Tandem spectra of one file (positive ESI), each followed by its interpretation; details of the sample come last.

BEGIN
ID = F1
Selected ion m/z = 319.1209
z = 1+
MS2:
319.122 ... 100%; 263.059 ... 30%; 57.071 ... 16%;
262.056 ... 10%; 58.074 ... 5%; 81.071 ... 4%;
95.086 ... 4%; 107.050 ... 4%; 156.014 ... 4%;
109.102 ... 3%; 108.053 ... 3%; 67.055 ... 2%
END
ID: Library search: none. No formula scored well. Precursor loses C4H8 to 263.059. Small ions: 109.102 C8H13+, 107.050 C7H7O+, 95.086 C7H11+, 81.071 C6H9+. Retention 8.8 min.

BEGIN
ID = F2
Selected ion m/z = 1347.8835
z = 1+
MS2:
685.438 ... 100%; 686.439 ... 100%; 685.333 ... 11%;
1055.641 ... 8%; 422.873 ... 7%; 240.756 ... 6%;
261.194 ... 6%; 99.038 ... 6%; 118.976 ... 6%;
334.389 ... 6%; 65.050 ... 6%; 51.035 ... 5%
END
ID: Composition C84H126NaO8P2+; not identified further. Another ion of the same compound would help confirm this. Much of the strong signal is not assigned to this ion. Retention 10.5 min.

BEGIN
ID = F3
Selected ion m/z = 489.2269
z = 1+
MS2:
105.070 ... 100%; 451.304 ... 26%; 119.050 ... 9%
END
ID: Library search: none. Candidate ion formulas, none certain: C30H33O6+ 0.53. Under C30H33O6+: peaks explained: 119.050 C8H7O+, 105.070 C8H9+. Retention 7.5 min.

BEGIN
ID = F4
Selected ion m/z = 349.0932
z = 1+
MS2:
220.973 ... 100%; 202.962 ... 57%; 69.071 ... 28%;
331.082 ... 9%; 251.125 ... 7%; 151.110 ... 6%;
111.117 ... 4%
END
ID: Likely formula C12H22O8S ([M+Na]+, ion C12H22NaO8S+). Estimated probability 0.86. Retention 2.8 min.
Annotated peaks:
  69.071 C5H9+
  111.117 C8H15+
  151.110 C8H16NaO+
  202.962 C4H4NaO6S+
  220.973 C4H6NaO7S+

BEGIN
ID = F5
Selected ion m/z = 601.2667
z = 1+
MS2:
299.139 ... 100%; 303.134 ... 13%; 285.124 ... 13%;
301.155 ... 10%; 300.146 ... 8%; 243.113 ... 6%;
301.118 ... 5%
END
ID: Composition C33H37N4O7+; not identified further. Retention 4.4 min.

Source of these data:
Source: Homo sapiens
Instrument: Q Exactive
Extract: methanol-water (4:1)
Method: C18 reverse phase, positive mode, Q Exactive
Clinical group: healthy
Material: blood plasma
Dataset: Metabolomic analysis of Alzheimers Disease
